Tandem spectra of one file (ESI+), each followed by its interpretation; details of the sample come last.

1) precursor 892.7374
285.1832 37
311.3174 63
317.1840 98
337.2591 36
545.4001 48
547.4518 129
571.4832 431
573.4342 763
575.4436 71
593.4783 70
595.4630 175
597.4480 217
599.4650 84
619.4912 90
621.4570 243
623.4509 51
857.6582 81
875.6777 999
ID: Ion formula probably C57H98NO6+. Eluted at 1566 s.

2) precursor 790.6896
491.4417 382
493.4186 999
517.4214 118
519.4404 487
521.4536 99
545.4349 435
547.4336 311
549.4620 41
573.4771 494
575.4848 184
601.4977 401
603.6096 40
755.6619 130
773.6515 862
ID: The ion is C49H92NO6+. Eluted at 1559 s.

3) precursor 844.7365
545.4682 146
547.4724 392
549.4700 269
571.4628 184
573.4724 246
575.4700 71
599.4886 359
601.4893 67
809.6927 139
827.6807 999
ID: The ion is C53H98NO6+. Eluted at 1601 s.

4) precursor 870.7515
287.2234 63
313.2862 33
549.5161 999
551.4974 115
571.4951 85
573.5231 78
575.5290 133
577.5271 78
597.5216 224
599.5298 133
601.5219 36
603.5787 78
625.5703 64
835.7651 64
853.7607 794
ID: The ion is C55H100NO6+. This scan alone may not settle the call. Eluted at 1621 s.

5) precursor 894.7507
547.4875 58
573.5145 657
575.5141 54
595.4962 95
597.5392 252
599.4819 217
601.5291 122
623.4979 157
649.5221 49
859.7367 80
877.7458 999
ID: Ion formula probably C57H100NO6+. Eluted at 1588 s.

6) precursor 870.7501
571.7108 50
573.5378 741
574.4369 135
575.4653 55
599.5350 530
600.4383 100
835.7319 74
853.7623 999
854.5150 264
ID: Ion formula probably C55H100NO6+. This scan alone may not settle the call. Some main peaks are unassigned, so the spectrum may be mixed. Eluted at 1595 s.

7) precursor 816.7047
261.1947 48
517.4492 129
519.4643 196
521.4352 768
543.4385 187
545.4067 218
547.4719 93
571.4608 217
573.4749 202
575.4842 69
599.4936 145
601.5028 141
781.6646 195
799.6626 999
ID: Ion formula probably C51H94NO6+. Eluted at 1571 s.

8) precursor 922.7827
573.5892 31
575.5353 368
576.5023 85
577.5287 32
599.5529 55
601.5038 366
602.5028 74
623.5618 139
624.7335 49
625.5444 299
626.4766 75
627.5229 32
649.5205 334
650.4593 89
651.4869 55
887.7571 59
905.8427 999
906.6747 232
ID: The ion is C59H104NO6+. Eluted at 1617 s.

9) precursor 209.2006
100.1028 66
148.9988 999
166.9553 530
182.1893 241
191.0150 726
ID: The ion is C13H25N2+. This scan alone may not settle the call. Some main peaks are unassigned, so the spectrum may be mixed. Eluted at 1574 s.

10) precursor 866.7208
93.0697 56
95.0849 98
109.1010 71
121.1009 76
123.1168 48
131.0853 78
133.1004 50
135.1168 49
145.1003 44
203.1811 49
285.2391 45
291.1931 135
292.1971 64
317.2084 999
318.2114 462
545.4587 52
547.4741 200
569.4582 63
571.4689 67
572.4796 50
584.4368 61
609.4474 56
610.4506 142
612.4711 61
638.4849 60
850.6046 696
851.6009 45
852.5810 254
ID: Ion formula probably C55H96NO6+. Eluted at 1561 s.

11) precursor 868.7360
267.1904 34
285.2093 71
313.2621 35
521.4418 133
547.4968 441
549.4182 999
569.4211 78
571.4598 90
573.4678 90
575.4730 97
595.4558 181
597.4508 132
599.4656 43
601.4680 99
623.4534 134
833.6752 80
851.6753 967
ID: Ion formula probably C55H98NO6+. Eluted at 1593 s.

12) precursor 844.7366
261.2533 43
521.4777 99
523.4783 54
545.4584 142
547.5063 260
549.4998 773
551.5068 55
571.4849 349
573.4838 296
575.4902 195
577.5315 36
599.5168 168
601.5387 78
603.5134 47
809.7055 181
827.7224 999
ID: The ion is C53H98NO6+. Eluted at 1610 s.

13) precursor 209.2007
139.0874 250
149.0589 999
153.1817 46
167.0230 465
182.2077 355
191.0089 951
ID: The ion is C13H25N2+. This scan alone may not settle the call. Some main peaks are unassigned, so the spectrum may be mixed. Eluted at 1562 s.

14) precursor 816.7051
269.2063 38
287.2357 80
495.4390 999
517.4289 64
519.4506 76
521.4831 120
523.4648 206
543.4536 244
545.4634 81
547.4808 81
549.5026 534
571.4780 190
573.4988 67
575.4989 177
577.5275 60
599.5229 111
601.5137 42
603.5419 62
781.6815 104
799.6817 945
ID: Ion formula probably C51H94NO6+. Eluted at 1582 s.
Peaks:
  799.6817 = C51H91O6+ (loss of NH3)
  599.5229 = C36H71O6+
  495.4390 = C31H59O4+
  287.2357 = C20H31O+

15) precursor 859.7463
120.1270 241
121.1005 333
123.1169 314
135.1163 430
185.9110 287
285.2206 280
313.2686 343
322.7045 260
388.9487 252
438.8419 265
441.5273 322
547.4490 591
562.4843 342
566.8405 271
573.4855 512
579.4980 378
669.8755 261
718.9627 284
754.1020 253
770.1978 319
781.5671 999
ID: Ion formula probably C53H99N2O6+. Another ion of the same compound would help confirm this. Eluted at 1596 s.

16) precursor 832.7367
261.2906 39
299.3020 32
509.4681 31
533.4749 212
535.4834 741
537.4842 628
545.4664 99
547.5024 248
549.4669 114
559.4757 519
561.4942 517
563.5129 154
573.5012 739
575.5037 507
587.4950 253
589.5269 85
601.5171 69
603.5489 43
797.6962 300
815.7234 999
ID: The ion is C52H98NO6+. Eluted at 1615 s.

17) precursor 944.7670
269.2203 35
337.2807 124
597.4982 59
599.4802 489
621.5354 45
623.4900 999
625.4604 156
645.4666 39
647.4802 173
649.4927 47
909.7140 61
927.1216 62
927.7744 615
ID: Ion formula probably C61H102NO6+. Likely class: Glycerolipids. Estimated probability 0.80. Eluted at 1584 s.
Peaks:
  623.4900 = C40H65NO4+•
  599.4802 = C42H63O2+

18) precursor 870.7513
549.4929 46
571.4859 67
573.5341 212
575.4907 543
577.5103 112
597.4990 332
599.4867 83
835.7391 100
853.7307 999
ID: Ion formula probably C55H100NO6+. Eluted at 1611 s.

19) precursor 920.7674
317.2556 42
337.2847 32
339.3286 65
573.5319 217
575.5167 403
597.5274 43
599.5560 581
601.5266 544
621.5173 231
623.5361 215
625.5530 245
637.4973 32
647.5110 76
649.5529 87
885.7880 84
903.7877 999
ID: Ion formula probably C59H102NO6+. Estimated probability 0.85. Eluted at 1601 s.
Peaks:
  649.5529 = C44H73O3+
  625.5530 = C42H73O3+
  599.5560 = C44H71+
  575.5167 = C41H67O+

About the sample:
Species: Homo sapiens
Sample metadata: extract: modified Folch chloroform/methanol; material: plasma; method: LC-MS positive mode, Orbitrap Velos, CSH column
Study: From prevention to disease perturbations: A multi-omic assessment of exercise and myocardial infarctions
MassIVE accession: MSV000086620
